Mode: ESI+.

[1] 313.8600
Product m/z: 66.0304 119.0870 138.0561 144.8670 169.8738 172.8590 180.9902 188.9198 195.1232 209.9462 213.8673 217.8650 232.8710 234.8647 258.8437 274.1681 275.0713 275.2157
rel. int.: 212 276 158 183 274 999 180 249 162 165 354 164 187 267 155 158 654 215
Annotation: Likely inorganic or metal-containing ion. Elutes at 3.5 min.

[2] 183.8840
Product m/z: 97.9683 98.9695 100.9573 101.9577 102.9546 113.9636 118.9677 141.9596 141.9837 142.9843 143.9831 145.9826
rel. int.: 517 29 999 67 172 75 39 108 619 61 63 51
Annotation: Likely inorganic or metal-containing ion. Elutes at 3.4 min.

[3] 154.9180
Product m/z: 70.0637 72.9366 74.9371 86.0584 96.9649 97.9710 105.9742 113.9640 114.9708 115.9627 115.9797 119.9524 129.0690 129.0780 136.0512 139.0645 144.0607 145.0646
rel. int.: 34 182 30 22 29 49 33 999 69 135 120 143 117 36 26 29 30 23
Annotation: Likely inorganic or metal-containing ion. Elutes at 3.6 min.

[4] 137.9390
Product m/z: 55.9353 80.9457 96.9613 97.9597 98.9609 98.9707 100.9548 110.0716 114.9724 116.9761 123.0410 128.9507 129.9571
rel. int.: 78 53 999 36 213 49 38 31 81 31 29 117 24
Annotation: Likely inorganic or metal-containing ion. Elutes at 3.6 min.

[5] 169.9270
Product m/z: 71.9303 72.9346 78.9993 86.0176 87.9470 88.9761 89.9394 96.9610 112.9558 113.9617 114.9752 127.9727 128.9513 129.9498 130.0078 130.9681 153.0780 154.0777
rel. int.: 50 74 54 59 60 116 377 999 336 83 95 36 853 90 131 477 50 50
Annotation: Likely inorganic or metal-containing ion. Elutes at 3.6 min.

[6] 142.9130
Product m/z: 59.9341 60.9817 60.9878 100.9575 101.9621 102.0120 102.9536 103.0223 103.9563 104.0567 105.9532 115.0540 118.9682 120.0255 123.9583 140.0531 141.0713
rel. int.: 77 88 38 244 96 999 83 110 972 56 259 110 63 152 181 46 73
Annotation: Likely inorganic or metal-containing ion. Elutes at 3.6 min.

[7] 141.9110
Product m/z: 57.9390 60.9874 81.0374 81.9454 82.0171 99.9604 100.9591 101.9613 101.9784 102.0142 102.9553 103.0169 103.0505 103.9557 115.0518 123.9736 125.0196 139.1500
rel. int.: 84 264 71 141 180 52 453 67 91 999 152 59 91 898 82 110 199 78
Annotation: Likely inorganic or metal-containing ion. Elutes at 3.6 min.

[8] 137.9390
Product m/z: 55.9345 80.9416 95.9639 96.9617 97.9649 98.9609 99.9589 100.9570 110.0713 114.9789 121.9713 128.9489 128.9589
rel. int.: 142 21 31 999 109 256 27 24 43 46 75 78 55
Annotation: Likely inorganic or metal-containing ion. Elutes at 3.6 min.

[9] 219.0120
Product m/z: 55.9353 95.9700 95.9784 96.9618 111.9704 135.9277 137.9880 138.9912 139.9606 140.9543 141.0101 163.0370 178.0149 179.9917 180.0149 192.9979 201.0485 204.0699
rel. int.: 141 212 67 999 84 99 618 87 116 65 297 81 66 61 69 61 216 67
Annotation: Likely inorganic or metal-containing ion. Elutes at 3.5 min.

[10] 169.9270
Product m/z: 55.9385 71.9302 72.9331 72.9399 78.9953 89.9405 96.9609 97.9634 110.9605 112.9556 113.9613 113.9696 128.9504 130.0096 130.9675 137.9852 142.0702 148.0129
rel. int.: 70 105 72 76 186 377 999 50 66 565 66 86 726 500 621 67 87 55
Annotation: Likely inorganic or metal-containing ion. Elutes at 3.5 min.

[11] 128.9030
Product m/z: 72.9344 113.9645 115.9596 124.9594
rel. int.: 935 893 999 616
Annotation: Likely inorganic or metal-containing ion. Elutes at 3.6 min.

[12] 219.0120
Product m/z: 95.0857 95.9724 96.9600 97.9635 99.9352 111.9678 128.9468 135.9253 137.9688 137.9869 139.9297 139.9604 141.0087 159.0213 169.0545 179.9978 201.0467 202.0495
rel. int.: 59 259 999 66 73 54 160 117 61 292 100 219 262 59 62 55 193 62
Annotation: Likely inorganic or metal-containing ion. Elutes at 3.5 min.

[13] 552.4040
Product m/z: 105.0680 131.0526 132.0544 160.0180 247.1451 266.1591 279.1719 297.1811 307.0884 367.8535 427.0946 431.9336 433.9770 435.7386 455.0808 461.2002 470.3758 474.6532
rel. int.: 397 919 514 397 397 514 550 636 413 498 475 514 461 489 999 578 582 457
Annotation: Tentative composition C28H59NO7P+. Much of the strong signal is not assigned to this ion. Elutes at 3.5 min.

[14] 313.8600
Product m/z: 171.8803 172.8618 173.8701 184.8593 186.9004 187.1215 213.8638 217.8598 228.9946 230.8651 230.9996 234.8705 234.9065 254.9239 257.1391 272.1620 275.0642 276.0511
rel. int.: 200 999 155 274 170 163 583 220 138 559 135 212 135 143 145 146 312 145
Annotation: Likely inorganic or metal-containing ion. Elutes at 3.5 min.

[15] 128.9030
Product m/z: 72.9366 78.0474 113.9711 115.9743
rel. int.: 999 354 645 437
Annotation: Likely inorganic or metal-containing ion. Elutes at 3.6 min.

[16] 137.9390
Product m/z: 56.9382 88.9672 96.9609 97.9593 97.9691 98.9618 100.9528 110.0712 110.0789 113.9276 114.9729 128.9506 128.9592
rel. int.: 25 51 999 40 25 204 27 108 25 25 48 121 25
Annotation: Likely inorganic or metal-containing ion. Elutes at 3.6 min.

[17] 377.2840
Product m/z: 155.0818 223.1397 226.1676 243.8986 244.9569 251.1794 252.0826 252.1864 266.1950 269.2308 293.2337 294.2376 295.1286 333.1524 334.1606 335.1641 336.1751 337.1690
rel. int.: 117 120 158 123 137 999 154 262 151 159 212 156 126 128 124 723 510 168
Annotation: Tentative composition C27H37O+. Elutes at 3.6 min.

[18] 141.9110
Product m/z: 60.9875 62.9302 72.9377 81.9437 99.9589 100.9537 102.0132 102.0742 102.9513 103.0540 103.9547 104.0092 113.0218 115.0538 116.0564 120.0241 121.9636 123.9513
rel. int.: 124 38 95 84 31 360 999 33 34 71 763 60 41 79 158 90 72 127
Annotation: Likely inorganic or metal-containing ion. Elutes at 3.6 min.

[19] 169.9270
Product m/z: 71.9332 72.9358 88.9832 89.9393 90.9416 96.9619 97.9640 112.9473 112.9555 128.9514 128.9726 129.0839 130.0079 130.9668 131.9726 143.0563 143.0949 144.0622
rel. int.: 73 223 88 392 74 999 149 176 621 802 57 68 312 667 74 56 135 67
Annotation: Likely inorganic or metal-containing ion. Elutes at 3.5 min.

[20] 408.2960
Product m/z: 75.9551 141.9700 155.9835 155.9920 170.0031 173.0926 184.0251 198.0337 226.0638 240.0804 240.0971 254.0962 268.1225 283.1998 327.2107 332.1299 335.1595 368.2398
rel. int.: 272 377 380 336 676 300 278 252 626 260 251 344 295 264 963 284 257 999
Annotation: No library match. No confident formula. Elutes at 3.6 min.

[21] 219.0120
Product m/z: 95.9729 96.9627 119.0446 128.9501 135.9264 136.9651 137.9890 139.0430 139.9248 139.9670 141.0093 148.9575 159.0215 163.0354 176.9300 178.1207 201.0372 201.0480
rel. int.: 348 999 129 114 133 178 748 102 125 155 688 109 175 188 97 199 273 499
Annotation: Likely inorganic or metal-containing ion. Elutes at 3.5 min.

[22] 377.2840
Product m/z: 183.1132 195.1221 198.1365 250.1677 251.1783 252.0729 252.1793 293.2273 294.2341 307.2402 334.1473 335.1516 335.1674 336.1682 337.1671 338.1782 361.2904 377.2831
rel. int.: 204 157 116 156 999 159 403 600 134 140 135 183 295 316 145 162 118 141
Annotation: Tentative composition C27H37O+. Elutes at 3.6 min.

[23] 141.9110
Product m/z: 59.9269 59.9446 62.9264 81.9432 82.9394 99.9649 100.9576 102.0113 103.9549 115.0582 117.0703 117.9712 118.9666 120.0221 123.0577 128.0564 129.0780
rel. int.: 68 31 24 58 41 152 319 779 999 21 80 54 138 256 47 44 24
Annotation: Likely inorganic or metal-containing ion. Elutes at 3.6 min.

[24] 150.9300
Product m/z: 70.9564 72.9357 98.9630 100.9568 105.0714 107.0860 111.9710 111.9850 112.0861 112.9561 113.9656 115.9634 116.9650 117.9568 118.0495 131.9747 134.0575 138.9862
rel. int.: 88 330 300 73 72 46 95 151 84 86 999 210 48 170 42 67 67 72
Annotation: Likely inorganic or metal-containing ion. Elutes at 3.4 min.

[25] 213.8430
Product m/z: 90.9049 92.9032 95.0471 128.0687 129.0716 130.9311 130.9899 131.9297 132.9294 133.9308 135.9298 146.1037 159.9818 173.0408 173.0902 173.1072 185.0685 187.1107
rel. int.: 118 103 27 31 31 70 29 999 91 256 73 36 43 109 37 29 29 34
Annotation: Likely inorganic or metal-containing ion. This scan alone may not settle the call. Elutes at 3.4 min.

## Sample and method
Instrument: Xevo TQ MS
Sample metadata: run type: blank
Dataset: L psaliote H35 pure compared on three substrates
